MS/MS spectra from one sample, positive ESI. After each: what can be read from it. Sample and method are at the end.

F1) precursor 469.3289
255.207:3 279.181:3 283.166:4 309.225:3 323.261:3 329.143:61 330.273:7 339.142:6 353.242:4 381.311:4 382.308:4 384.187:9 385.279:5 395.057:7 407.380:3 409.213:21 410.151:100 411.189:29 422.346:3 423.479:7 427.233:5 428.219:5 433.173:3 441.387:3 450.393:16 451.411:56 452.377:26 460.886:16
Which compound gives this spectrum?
Tentative composition C28H46NaO4+. This ion alone may not settle the call. Eluted at 31.4 min.

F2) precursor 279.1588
143.822:1 149.023:100[C8H5O3+ loss of C8H18O] 149.997:1 160.200:1 183.970:1 279.155:5
Best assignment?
C16H23O4+; most likely C16H22O4 as [M+H]+. No structure assigned. Eluted at 29.6 min.
Ranked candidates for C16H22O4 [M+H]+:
Dibutyl phthalate, CCCCOC(=O)c1ccccc1C(=O)OCCCC, p=0.27
Octyl hydrogen phthalate, CCCCCCCCOC(=O)c1ccccc1C(=O)O, p=0.07
Diisobutyl phthalate, CC(C)COC(=O)c1ccccc1C(=O)OCC(C)C, p=0.07
none of these, p=0.59

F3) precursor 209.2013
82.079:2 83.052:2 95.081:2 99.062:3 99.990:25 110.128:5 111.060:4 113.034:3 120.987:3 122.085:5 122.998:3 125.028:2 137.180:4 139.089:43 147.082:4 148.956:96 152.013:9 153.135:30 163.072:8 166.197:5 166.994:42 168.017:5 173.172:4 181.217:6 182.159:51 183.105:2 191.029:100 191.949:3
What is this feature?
The ion is C13H25N2+. This scan alone may not settle the call. Much of the strong signal is not assigned to this ion. Eluted at 30.0 min.

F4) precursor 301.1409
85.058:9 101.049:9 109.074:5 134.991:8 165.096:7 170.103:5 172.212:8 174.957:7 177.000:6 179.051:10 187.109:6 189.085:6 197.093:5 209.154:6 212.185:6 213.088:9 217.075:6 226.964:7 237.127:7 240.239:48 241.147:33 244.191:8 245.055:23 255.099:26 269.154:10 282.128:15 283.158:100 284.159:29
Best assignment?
Tentative composition C16H22NaO4+. This scan alone may not settle the call. Much of the strong signal is not assigned to this ion. Eluted at 29.2 min.

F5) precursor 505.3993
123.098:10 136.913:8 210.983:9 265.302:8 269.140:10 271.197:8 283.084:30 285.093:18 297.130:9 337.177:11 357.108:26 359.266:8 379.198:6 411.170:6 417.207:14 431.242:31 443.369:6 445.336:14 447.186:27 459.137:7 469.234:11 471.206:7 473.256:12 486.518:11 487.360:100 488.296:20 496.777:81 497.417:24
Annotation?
Tentative composition C30H53N2O4+. This scan alone may not settle the call. Much of the strong signal is not assigned to this ion. Eluted at 30.2 min.

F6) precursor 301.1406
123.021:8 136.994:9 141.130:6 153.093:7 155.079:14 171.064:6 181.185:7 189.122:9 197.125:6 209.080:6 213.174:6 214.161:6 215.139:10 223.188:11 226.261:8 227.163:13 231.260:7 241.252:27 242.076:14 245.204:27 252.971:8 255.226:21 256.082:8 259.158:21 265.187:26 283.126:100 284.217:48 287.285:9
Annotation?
Tentative composition C16H22NaO4+. This scan alone may not settle the call. Eluted at 29.7 min.

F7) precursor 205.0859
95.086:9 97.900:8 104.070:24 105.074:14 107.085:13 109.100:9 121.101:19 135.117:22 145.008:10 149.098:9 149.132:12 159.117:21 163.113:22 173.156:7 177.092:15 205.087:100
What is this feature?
The ion is C12H13O3+. This scan alone may not settle the call. Eluted at 29.1 min.

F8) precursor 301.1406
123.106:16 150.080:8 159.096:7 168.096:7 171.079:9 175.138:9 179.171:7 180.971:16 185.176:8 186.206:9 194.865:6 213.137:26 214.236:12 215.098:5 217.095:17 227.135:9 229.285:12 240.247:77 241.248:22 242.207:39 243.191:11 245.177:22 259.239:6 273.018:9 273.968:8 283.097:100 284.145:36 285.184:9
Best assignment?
Tentative composition C16H22NaO4+. This scan alone may not settle the call. Much of the strong signal is not assigned to this ion. Eluted at 30.5 min.

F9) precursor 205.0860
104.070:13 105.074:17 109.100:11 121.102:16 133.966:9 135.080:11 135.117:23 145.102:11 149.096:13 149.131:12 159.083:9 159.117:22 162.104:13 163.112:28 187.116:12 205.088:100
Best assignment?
Tentative composition C12H13O3+. This scan alone may not settle the call. Eluted at 29.5 min.

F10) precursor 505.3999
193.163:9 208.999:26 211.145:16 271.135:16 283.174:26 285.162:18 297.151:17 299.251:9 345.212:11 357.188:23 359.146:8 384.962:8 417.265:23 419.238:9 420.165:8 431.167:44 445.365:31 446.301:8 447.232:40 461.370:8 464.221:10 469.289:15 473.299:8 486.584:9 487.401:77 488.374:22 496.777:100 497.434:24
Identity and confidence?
Tentative composition C30H53N2O4+. This scan alone may not settle the call. Much of the strong signal is not assigned to this ion. Eluted at 31.3 min.

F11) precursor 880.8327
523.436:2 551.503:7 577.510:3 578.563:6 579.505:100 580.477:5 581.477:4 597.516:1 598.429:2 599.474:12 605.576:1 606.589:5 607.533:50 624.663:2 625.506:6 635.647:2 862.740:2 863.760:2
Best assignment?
The ion is C55H110NO6+. Much of the strong signal is not assigned to this ion. Eluted at 29.0 min.

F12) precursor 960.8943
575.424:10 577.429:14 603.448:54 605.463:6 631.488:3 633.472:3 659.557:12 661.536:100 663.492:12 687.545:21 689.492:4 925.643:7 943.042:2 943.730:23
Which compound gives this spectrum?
Tentative composition C61H118NO6+. Much of the strong signal is not assigned to this ion. Eluted at 29.3 min.

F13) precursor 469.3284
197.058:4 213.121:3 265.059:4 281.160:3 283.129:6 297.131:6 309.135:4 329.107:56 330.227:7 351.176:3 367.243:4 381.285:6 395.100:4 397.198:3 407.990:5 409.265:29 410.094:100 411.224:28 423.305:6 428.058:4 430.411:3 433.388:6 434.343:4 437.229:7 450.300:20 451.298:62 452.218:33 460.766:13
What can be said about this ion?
Tentative composition C28H46NaO4+. This ion alone may not settle the call. Eluted at 30.5 min.

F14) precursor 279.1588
149.024:100[C8H5O3+ loss of C8H18O] 164.106:1 171.104:1 179.798:1 279.156:7
What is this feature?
C16H23O4+; most likely C16H22O4 as [M+H]+. No structure assigned. Class: Benzene and substituted derivatives. Eluted at 31.1 min.
Ranked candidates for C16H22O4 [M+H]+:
Dibutyl phthalate, CCCCOC(=O)c1ccccc1C(=O)OCCCC, p=0.27
Octyl hydrogen phthalate, CCCCCCCCOC(=O)c1ccccc1C(=O)O, p=0.07
Diisobutyl phthalate, CC(C)COC(=O)c1ccccc1C(=O)OCC(C)C, p=0.07
none of these, p=0.59

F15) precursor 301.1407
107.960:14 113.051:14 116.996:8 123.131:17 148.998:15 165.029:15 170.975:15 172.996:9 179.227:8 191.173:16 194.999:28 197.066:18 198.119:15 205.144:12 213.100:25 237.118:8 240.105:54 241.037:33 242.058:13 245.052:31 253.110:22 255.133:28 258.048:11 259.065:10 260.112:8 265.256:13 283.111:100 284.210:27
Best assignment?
Tentative composition C16H22NaO4+. This scan alone may not settle the call. Much of the strong signal is not assigned to this ion. Eluted at 31.1 min.

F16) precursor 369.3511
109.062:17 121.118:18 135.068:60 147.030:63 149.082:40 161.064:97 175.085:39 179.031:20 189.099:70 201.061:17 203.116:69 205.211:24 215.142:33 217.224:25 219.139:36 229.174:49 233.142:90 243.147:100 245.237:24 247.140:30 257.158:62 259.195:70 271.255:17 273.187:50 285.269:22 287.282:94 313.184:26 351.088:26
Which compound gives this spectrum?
The ion is C27H45+. This scan alone may not settle the call. Much of the strong signal is not assigned to this ion. Eluted at 29.9 min.

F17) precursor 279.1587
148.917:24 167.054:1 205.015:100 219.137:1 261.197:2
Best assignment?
The ion is C16H23O4+. This scan alone may not settle the call. Much of the strong signal is not assigned to this ion. Eluted at 30.2 min.

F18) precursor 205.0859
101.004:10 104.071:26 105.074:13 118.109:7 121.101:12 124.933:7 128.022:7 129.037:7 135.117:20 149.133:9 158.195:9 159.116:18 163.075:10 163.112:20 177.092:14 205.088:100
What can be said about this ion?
Tentative composition C12H13O3+. This scan alone may not settle the call. Eluted at 30.5 min.

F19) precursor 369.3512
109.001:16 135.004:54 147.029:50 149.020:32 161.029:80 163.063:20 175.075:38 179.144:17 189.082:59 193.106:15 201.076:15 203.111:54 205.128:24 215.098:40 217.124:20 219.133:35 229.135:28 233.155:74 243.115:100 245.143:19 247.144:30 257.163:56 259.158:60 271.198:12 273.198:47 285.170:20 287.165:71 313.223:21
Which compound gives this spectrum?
The ion is C27H45+. This scan alone may not settle the call. Much of the strong signal is not assigned to this ion. Eluted at 29.1 min.

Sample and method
Organism or sample type: Homo sapiens
Acquired on: LTQ Velos ETD
Study design: Plasma lipidomics (LC-MS/MS) and metabolomics of patients with undiagnosed diseases and their family members, compared with a reference population of healthy individuals. Runs include blanks and NIST plasma and pooled QC samples across batches.
Material: blood plasma
Method: LC-MS/MS lipidomics, positive mode
Clinical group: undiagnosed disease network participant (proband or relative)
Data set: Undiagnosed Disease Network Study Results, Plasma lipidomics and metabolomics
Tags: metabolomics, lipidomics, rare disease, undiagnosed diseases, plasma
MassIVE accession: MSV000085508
